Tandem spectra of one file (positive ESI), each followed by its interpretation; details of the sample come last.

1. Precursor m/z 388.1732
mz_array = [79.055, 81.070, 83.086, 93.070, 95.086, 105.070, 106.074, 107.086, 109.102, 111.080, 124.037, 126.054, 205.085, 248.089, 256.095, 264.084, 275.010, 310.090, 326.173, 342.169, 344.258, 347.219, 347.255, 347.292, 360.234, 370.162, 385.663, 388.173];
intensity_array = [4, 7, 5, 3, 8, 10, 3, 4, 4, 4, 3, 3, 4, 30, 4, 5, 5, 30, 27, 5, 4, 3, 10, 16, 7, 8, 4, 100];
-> Mass differences fit H2O to 370.162, CH2O2 to 342.169. Fragments with one fitting formula: 111.080 C7H11O+, 109.102 C8H13+, 107.086 C8H11+, 105.070 C8H9+, 93.070 C7H9+, 81.070 C6H9+. No confident formula. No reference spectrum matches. tR 14.0 min.

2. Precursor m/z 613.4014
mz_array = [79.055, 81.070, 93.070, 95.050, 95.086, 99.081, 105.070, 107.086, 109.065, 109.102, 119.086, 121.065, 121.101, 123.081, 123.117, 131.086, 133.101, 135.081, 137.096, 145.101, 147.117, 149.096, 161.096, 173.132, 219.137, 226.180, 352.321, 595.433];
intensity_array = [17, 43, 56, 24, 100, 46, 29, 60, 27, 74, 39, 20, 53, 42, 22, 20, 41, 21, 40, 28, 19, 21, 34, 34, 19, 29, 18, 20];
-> Fragments with one fitting formula: 173.132 C13H17+, 147.117 C11H15+, 145.101 C11H13+, 137.096 C9H13O+, 135.081 C9H11O+, 133.101 C10H13+, 131.086 C10H11+, 123.117 C9H15+, 123.081 C8H11O+, 121.101 C9H13+, 121.065 C8H9O+, 119.086 C9H11+, 109.102 C8H13+, 109.065 C7H9O+, 107.086 C8H11+, 105.070 C8H9+, 99.081 C6H11O+, 95.086 C7H11+, 95.050 C6H7O+, 93.070 C7H9+. No confident formula. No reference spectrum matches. tR 14.0 min.

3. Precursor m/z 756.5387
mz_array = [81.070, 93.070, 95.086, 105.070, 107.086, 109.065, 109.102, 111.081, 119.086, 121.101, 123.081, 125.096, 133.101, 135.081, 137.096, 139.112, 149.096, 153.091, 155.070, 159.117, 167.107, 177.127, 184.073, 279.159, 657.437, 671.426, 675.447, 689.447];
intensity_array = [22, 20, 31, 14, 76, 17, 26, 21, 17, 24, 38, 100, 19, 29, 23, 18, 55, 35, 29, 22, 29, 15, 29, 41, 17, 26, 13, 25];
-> Fragments with one fitting formula: 159.117 C12H15+, 155.070 C8H11O3+, 149.096 C10H13O+, 139.112 C9H15O+, 137.096 C9H13O+, 135.081 C9H11O+, 133.101 C10H13+, 125.096 C8H13O+, 123.081 C8H11O+, 121.101 C9H13+, 119.086 C9H11+, 111.081 C7H11O+, 109.102 C8H13+, 109.065 C7H9O+, 107.086 C8H11+, 105.070 C8H9+, 95.086 C7H11+, 93.070 C7H9+. Tentative formulas, best first: C38H79NO11P+ (87% of fragment height). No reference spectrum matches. tR 14.0 min.

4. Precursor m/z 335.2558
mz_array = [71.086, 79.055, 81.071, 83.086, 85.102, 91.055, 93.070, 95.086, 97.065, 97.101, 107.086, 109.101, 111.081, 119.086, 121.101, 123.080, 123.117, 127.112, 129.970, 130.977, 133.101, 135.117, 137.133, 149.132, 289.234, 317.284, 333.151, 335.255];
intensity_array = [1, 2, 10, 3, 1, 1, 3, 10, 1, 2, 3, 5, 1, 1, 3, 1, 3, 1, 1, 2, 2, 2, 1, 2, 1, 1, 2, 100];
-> Ion formula probably C19H36NaO3+. This ion alone may not settle the call. Confidence 0.88. tR 14.1 min.
Assigned peaks: 335.255 C19H36NaO3+ precursor; 149.132 C11H17+; 137.133 C10H17+; 135.117 C10H15+; 133.101 C10H13+; 127.112 C8H15O+; 123.117 C9H15+; 123.080 C8H11O+; 121.101 C9H13+; 119.086 C9H11+; 111.081 C7H11O+; 109.101 C8H13+; 107.086 C8H11+; 97.101 C7H13+; 97.065 C6H9O+; 95.086 C7H11+; 93.070 C7H9+; 91.055 C7H7+; 85.102 C6H13+; 83.086 C6H11+; 81.071 C6H9+; 79.055 C6H7+; 71.086 C5H11+

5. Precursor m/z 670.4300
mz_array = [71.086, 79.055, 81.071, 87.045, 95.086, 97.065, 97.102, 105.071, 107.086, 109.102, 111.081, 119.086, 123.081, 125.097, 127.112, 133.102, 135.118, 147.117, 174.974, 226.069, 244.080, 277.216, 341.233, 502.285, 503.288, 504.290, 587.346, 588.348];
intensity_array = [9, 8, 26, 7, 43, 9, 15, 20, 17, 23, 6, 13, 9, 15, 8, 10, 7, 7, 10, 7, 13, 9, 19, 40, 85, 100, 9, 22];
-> Fragments with one fitting formula: 147.117 C11H15+, 133.102 C10H13+, 127.112 C8H15O+, 125.097 C8H13O+, 123.081 C8H11O+, 119.086 C9H11+, 111.081 C7H11O+, 109.102 C8H13+, 97.102 C7H13+, 95.086 C7H11+, 87.045 C4H7O2+. No confident formula. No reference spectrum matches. tR 14.1 min.

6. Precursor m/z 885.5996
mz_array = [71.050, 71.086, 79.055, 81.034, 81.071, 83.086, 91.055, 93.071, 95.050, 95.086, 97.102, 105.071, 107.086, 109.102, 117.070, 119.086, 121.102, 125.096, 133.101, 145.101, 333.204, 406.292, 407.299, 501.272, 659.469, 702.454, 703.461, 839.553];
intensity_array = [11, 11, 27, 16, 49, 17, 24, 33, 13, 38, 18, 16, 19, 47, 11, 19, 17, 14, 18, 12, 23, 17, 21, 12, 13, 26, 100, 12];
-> Fragments with one fitting formula: 145.101 C11H13+, 133.101 C10H13+, 125.096 C8H13O+, 117.070 C9H9+. No confident formula. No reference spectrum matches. tR 14.1 min.

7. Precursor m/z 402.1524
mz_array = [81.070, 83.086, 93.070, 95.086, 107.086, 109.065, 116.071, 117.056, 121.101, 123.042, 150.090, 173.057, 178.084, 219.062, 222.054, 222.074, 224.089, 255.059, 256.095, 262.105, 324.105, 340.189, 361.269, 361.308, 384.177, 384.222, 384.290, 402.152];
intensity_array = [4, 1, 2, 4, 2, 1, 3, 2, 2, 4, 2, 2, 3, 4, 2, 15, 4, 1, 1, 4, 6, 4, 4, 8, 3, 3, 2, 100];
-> Ion formula probably C19H25NNaO7+. Confidence 0.61. tR 14.1 min.
Assigned peaks: 402.152 C19H25NNaO7+ precursor; 324.105 C13H19NNaO7+ loss of C6H6; 262.105 C12H17NNaO4+; 256.095 C13H15NNaO3+; 224.089 C9H15NNaO4+; 222.074 C9H13NNaO4+; 219.062 C10H12NaO4+; 178.084 C8H13NNaO2+; 173.057 C9H10NaO2+; 150.090 C7H13NNaO+; 123.042 C5H8NaO2+; 121.101 C9H13+; 117.056 C5H9O3+; 116.071 C5H10NO2+; 109.065 C7H9O+; 107.086 C8H11+; 95.086 C7H11+; 93.070 C7H9+; 83.086 C6H11+; 81.070 C6H9+

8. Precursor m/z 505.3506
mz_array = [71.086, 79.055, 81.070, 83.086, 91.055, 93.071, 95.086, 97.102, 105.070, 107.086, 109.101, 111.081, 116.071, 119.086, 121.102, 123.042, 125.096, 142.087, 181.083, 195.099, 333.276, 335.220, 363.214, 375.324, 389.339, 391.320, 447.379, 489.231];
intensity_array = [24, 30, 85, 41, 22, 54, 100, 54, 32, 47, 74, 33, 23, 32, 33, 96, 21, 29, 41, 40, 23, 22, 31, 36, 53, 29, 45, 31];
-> Fragments with one fitting formula: 142.087 C7H12NO2+, 125.096 C8H13O+, 121.102 C9H13+, 119.086 C9H11+, 116.071 C5H10NO2+, 109.101 C8H13+, 107.086 C8H11+, 105.070 C8H9+, 95.086 C7H11+, 91.055 C7H7+, 81.070 C6H9+. No confident formula. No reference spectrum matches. tR 14.2 min.

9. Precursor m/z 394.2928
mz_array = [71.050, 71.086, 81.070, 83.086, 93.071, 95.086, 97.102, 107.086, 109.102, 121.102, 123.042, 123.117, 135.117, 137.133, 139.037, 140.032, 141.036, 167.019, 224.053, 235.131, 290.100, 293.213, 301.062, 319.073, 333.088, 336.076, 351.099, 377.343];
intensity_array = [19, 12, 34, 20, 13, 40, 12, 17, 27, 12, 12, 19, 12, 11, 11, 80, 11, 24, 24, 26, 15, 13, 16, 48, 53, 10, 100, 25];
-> Fragments with one fitting formula: 137.133 C10H17+, 135.117 C10H15+, 123.117 C9H15+, 109.102 C8H13+, 107.086 C8H11+, 95.086 C7H11+. No confident formula. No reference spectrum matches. tR 14.2 min.

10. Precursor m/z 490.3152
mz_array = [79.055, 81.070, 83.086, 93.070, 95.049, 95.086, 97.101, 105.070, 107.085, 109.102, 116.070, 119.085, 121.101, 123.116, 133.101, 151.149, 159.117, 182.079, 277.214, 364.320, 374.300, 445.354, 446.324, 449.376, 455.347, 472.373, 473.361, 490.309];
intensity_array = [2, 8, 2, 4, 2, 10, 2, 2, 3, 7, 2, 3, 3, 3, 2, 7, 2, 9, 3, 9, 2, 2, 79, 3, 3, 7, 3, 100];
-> Fragments with one fitting formula: 151.149 C11H19+, 109.102 C8H13+, 95.086 C7H11+, 81.070 C6H9+. No confident formula. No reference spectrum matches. tR 14.2 min.

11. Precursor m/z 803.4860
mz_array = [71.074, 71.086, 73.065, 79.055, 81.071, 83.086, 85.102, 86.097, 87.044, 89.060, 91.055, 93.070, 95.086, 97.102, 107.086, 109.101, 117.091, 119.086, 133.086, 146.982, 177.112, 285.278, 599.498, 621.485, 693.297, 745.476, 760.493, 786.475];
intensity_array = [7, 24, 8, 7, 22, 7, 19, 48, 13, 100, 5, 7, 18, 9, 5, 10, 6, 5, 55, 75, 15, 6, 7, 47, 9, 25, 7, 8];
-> Fragments with one fitting formula: 133.086 C6H13O3+, 119.086 C9H11+, 117.091 C6H13O2+, 109.101 C8H13+, 97.102 C7H13+, 95.086 C7H11+, 93.070 C7H9+, 89.060 C4H9O2+, 87.044 C4H7O2+, 86.097 C5H12N+. No confident formula. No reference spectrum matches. tR 14.2 min.

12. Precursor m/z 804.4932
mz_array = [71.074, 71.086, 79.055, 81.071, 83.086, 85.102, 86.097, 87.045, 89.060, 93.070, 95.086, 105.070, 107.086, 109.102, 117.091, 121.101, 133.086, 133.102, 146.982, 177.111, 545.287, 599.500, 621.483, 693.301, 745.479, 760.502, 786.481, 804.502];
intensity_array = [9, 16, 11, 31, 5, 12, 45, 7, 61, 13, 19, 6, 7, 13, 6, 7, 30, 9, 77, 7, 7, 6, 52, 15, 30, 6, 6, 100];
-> Fragments with one fitting formula: 133.102 C10H13+, 133.086 C6H13O3+, 121.101 C9H13+, 117.091 C6H13O2+, 109.102 C8H13+, 107.086 C8H11+, 105.070 C8H9+, 95.086 C7H11+, 93.070 C7H9+, 89.060 C4H9O2+, 86.097 C5H12N+, 83.086 C6H11+, 79.055 C6H7+. No confident formula. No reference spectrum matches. tR 14.2 min.

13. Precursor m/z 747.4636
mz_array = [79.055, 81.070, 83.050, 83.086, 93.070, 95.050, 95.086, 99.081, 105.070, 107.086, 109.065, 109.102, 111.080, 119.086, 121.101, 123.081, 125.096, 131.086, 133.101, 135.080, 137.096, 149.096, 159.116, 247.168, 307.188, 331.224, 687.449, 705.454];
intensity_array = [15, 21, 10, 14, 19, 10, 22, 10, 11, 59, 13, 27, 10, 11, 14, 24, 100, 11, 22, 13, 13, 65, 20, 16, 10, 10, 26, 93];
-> Mass differences fit C2H2O to 705.454. Fragments with one fitting formula: 149.096 C10H13O+, 137.096 C9H13O+, 133.101 C10H13+, 131.086 C10H11+, 125.096 C8H13O+, 123.081 C8H11O+, 121.101 C9H13+, 119.086 C9H11+, 111.080 C7H11O+, 109.102 C8H13+, 109.065 C7H9O+, 107.086 C8H11+, 105.070 C8H9+, 99.081 C6H11O+, 95.086 C7H11+, 95.050 C6H7O+, 93.070 C7H9+, 83.086 C6H11+, 81.070 C6H9+, 79.055 C6H7+. Tentative formulas, best first: C37H67N2O13+ (83% of fragment height); C40H68NaO11+ (88% of fragment height). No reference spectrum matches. tR 14.3 min.

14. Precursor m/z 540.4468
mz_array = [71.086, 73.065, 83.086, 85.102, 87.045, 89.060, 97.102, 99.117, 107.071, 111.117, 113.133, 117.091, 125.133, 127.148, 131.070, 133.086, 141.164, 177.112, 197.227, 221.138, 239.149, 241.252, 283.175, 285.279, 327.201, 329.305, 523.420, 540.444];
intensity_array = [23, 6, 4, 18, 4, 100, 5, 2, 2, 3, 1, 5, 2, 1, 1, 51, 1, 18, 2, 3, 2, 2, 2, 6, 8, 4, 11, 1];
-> [M+NH4]+ of C28H58O8; a weak lead is CCCCCCCCCCCCCCOCCOCCOCCOCCOCCOCCOCCO or something close to it. Class: Organooxygen compounds. Confidence 0.53. tR 14.3 min.
Assigned peaks: 540.444 C28H62NO8+ precursor; 523.420 C28H59O8+ loss of NH3; 327.201 C14H31O8+; 285.279 C18H37O2+; 117.091 C6H13O2+; 97.102 C7H13+; 85.102 C6H13+; 83.086 C6H11+; 73.065 C4H9O+; 71.086 C5H11+
Candidates for C28H58O8 [M+NH4]+, with the chance of each: CCCCCCCCCCCCCCOCCOCCOCCOCCOCCOCCOCCO: 0.53; none of these: 0.47

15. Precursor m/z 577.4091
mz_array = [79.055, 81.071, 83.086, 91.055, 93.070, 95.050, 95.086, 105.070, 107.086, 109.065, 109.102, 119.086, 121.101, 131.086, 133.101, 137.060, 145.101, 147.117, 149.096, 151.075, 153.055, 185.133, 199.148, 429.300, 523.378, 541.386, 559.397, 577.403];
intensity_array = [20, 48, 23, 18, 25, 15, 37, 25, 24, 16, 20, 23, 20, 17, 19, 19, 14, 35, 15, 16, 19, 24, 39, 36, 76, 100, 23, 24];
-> Mass differences fit 3 H2O to 523.378. Fragments with one fitting formula: 153.055 C8H9O3+, 149.096 C10H13O+, 147.117 C11H15+, 145.101 C11H13+, 137.060 C8H9O2+, 133.101 C10H13+, 131.086 C10H11+, 121.101 C9H13+, 119.086 C9H11+, 109.102 C8H13+, 109.065 C7H9O+, 107.086 C8H11+, 105.070 C8H9+, 95.086 C7H11+, 95.050 C6H7O+, 93.070 C7H9+, 91.055 C7H7+. No confident formula. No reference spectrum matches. tR 14.3 min.

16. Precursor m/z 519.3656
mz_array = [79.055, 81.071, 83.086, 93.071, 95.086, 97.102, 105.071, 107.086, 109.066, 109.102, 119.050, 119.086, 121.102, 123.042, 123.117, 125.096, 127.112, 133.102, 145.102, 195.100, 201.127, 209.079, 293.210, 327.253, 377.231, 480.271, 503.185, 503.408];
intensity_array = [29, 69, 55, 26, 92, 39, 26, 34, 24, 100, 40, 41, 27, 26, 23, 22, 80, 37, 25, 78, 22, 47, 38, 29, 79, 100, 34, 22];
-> Fragments with one fitting formula: 145.102 C11H13+, 133.102 C10H13+, 127.112 C8H15O+, 125.096 C8H13O+, 123.117 C9H15+, 121.102 C9H13+, 119.086 C9H11+, 109.102 C8H13+, 95.086 C7H11+. No confident formula. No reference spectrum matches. tR 14.4 min.

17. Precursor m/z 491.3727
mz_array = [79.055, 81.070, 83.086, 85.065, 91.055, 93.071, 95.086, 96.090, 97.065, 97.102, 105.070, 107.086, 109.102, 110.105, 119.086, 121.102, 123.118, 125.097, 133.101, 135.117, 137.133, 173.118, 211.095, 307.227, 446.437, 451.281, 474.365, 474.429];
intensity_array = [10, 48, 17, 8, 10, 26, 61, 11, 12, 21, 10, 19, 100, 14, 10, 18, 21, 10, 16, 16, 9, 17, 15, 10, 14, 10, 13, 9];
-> Ion formula probably C30H51O5+. Confidence 0.78. tR 14.4 min.
Assigned peaks: 307.227 C19H31O3+; 173.118 C9H17O3+; 137.133 C10H17+; 135.117 C10H15+; 133.101 C10H13+; 125.097 C8H13O+; 123.118 C9H15+; 121.102 C9H13+; 119.086 C9H11+; 109.102 C8H13+; 107.086 C8H11+; 105.070 C8H9+; 97.102 C7H13+; 97.065 C6H9O+; 95.086 C7H11+; 93.071 C7H9+; 91.055 C7H7+; 85.065 C5H9O+; 83.086 C6H11+; 81.070 C6H9+

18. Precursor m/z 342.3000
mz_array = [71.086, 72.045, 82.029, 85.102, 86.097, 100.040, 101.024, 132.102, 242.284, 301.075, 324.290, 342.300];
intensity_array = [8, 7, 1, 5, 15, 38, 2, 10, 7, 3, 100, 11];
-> [M+H]+ of C20H39NO3; probably 4-(hexadecylamino)-4-oxobutanoic acid, CCCCCCCCCCCCCCCCNC(=O)CCC(=O)O or a near isomer. Class: Fatty Acyls. Confidence 0.71. tR 14.4 min.
Assigned peaks: 342.300 C20H40NO3+ precursor; 324.290 C20H38NO2+ loss of H2O; 242.284 C16H36N+; 132.102 C6H14NO2+; 100.040 C4H6NO2+; 86.097 C5H12N+; 85.102 C6H13+; 72.045 C3H6NO+; 71.086 C5H11+
Candidates for C20H39NO3 [M+H]+, with the chance of each: 4-(hexadecylamino)-4-oxobutanoic acid, CCCCCCCCCCCCCCCCNC(=O)CCC(=O)O: 0.71; none of these: 0.29

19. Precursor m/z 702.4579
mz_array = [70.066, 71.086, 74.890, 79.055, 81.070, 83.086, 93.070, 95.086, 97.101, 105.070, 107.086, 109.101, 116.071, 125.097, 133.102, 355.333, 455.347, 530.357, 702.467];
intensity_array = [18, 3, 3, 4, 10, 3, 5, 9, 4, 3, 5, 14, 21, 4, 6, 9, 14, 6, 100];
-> Fragments with one fitting formula: 133.102 C10H13+, 116.071 C5H10NO2+, 109.101 C8H13+, 105.070 C8H9+, 97.101 C7H13+, 95.086 C7H11+, 93.070 C7H9+, 79.055 C6H7+, 71.086 C5H11+. No confident formula. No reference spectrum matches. tR 14.4 min.

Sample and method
Sample origin: Streptomyces clavuligerus
Sample: genotype: wild type; strain: ATCC 27064
Project: Streptomyces clavuligerus Lab
Accession: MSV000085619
